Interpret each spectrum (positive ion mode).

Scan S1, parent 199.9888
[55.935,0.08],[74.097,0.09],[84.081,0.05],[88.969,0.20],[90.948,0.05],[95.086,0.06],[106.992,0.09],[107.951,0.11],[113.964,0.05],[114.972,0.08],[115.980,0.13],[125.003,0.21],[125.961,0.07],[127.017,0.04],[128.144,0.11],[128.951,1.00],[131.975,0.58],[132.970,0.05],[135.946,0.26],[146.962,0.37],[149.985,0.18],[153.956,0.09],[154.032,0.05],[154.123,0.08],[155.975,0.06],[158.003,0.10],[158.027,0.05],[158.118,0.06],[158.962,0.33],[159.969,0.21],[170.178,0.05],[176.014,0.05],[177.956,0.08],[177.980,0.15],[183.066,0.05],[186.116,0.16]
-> Likely inorganic or metal-containing ion. Elutes at 2.2 min.

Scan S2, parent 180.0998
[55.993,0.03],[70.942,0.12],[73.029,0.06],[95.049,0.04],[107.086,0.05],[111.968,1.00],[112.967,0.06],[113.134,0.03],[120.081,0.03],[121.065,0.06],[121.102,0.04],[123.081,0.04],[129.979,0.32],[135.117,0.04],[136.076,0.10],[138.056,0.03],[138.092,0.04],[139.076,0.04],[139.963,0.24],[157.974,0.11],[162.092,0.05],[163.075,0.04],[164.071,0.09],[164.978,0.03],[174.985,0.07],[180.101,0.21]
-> The ion is C8H15NNaO2+. Another ion of the same compound would help confirm this. Some main peaks are unassigned, so the spectrum may be mixed. Elutes at 2.1 min.

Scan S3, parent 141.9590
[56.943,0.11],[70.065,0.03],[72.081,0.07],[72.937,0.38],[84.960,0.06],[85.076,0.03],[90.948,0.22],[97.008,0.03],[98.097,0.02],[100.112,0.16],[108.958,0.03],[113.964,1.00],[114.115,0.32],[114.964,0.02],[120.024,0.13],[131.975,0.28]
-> Likely inorganic or metal-containing ion. Elutes at 2.2 min.

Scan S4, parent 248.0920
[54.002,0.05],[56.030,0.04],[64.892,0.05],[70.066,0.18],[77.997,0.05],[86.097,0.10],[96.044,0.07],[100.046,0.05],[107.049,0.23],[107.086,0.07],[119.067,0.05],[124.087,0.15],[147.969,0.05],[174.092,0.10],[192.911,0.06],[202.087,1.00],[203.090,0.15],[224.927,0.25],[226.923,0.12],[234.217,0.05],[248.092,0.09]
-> Mass differences fit CH2O2 to 202.087, C2H2O3 to 174.092. Main product ions: 202.087 C12H12NO2+, 107.049 C7H7O+, 70.066 C4H8N+. Tentative composition C13H14NO4+. Elutes at 2.2 min.

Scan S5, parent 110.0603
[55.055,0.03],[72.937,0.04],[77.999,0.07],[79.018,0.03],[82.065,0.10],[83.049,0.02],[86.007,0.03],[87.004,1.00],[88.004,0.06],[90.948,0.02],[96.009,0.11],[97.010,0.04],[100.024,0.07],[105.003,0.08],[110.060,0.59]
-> The ion is C6H8NO+. A better scan would help confirm this. Some main peaks are unassigned, so the spectrum may be mixed. Elutes at 2.2 min.

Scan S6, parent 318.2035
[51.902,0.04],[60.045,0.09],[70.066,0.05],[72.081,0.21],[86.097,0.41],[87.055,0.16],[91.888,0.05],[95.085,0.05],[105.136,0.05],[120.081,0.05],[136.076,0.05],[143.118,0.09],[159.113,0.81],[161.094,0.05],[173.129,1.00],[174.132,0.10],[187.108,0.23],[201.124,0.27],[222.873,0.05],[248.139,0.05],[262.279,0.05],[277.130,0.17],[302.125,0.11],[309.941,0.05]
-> Main product ions: 173.129 C8H17N2O2+, 159.113 C7H15N2O2+. Tentatively Ser-Val-Leu, CC(C)CC(NC(=O)C(NC(=O)C(N)CO)C(C)C)C(=O)O or a related isomer (C14H27N3O5, [M+H]+). Likely class: Carboxylic acids and derivatives. Elutes at 2.1 min.
Structure candidates for C14H27N3O5 [M+H]+, most likely first: Ser-Val-Ile, CCC(C)C(NC(=O)C(NC(=O)C(N)CO)C(C)C)C(=O)O: 20%; Ser-Val-Leu, CC(C)CC(NC(=O)C(NC(=O)C(N)CO)C(C)C)C(=O)O: 15%; Ser-Leu-Val, CC(C)CC(NC(=O)C(N)CO)C(=O)NC(C(=O)O)C(C)C: 7%; something else: 58%

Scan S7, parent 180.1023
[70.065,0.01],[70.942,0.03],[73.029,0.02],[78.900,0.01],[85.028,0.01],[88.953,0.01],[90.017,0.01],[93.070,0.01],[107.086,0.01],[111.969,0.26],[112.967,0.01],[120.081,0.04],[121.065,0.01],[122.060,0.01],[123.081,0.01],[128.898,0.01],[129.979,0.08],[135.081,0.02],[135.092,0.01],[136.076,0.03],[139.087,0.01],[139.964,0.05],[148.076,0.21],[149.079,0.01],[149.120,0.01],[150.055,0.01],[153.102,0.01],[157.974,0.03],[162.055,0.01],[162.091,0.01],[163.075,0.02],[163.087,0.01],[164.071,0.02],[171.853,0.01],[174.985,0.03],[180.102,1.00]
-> Mass differences fit CH4O to 148.076, C2H4O2 to 120.081. Tentative composition C10H14NO2+. A better scan would help confirm this. Elutes at 2.3 min.

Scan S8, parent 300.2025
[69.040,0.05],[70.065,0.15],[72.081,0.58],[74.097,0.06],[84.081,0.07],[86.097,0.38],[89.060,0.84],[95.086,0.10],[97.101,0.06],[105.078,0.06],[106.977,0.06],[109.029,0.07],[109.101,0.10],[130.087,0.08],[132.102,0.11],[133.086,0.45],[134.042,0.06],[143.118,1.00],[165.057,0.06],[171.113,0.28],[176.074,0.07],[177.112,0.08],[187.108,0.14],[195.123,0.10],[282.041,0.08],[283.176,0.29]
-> Mass differences fit NH3 to 283.176. Assigned ions: 283.176 C12H27O7+, 195.123 C8H19O5+, 133.086 C6H13O3+, 89.060 C4H9O2+. The ion is C12H30NO7+. Likely class: Organooxygen compounds. Elutes at 2.1 min.

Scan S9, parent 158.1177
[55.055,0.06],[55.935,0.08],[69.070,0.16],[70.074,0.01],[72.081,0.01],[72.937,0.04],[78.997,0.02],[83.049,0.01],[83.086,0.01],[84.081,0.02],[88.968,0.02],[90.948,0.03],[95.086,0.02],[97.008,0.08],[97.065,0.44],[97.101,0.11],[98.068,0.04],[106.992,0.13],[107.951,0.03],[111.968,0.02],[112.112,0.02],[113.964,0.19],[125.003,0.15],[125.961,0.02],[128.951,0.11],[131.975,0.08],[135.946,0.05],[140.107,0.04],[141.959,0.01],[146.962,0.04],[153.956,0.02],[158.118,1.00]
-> Peaks explained: 140.107 C8H14NO+, 97.101 C7H13+, 97.065 C6H9O+, 95.086 C7H11+, 69.070 C5H9+, 55.055 C4H7+. The ion is C8H16NO2+. Elutes at 2.1 min.

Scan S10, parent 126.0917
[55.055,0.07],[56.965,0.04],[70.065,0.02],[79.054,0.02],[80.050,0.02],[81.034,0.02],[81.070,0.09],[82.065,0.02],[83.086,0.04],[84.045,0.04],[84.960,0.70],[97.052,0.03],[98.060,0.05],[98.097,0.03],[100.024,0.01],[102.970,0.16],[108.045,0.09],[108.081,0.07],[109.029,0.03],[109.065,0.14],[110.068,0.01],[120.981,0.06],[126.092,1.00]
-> Mass differences fit NH3 to 109.065, CH3NO to 81.070. Fragments: 109.065 C7H9O+, 108.081 C7H10N+, 81.070 C6H9+, 55.055 C4H7+. The ion is C7H12NO+. Elutes at 2.3 min.

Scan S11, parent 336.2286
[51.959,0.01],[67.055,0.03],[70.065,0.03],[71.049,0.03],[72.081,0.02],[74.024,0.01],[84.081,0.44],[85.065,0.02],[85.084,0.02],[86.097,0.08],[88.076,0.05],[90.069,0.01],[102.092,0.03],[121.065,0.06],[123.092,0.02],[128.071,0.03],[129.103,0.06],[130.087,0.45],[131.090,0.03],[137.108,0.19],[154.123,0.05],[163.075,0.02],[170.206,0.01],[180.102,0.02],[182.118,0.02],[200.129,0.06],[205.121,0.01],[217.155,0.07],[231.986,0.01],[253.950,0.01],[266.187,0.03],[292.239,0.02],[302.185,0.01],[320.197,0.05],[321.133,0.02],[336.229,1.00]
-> Likely formula C18H29N3O3 ([M+H]+, ion C18H30N3O3+). A better scan would help confirm this. Elutes at 2.2 min.
Structure candidates for C18H29N3O3 [M+H]+, most likely first: CC(=O)NCCCCNCCCNC(=O)CCc1ccc(O)cc1 (in silico): 18%; something else: 82%

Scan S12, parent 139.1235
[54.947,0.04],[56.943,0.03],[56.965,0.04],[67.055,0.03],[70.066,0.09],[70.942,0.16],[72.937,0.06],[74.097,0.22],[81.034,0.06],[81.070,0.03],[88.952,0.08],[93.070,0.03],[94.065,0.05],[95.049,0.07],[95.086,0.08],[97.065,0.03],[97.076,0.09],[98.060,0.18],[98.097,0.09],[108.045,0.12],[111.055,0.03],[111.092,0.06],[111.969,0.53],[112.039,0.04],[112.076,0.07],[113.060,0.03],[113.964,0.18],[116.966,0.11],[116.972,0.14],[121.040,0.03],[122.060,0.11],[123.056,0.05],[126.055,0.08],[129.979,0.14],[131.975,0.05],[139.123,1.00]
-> Mass differences fit C2H4 to 111.092, C3H6 to 97.076. Tentative composition C8H15N2+. The call may need more than this one scan. Some main peaks are unassigned, so the spectrum may be mixed. Elutes at 2.3 min.

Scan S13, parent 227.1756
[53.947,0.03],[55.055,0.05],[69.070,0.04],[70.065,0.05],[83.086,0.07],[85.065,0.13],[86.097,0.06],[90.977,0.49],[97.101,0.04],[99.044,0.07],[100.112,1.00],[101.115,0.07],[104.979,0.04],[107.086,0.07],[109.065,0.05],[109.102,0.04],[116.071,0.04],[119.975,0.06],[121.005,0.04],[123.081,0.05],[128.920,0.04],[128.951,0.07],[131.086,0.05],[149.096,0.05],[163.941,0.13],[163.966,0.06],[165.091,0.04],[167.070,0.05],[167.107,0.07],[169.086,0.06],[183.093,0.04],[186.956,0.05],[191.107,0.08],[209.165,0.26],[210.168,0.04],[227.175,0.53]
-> Mass differences fit H2O to 209.165. Fragment formulas: 209.165 C12H21N2O+, 167.107 C10H15O2+, 100.112 C6H14N+, 99.044 C5H7O2+, 85.065 C5H9O+, 83.086 C6H11+. Likely formula C12H22N2O2 ([M+H]+, ion C12H23N2O2+). Elutes at 2.3 min.

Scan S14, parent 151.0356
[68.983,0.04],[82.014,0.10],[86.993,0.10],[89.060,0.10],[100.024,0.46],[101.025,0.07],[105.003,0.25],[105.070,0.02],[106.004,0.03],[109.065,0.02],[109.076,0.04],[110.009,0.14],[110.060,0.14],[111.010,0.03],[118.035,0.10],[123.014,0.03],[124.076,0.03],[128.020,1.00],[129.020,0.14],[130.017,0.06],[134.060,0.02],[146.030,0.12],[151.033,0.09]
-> Likely magnesium adduct ion: MgC5H7N2O2+. Elutes at 2.1 min.

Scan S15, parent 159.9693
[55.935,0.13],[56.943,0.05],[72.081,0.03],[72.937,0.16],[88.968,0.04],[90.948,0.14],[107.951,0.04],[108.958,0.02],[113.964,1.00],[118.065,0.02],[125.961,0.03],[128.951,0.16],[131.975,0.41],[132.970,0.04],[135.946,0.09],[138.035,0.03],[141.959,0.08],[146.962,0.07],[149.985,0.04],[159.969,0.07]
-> Likely inorganic or metal-containing ion. Elutes at 2.1 min.

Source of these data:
Sample origin: Homo sapiens
Acquired on: Q Exactive
Preparation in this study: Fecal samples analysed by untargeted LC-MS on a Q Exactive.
Material: feces
Clinical group: inflammatory bowel disease
Data set: IBD Stool Samples Metabolomics
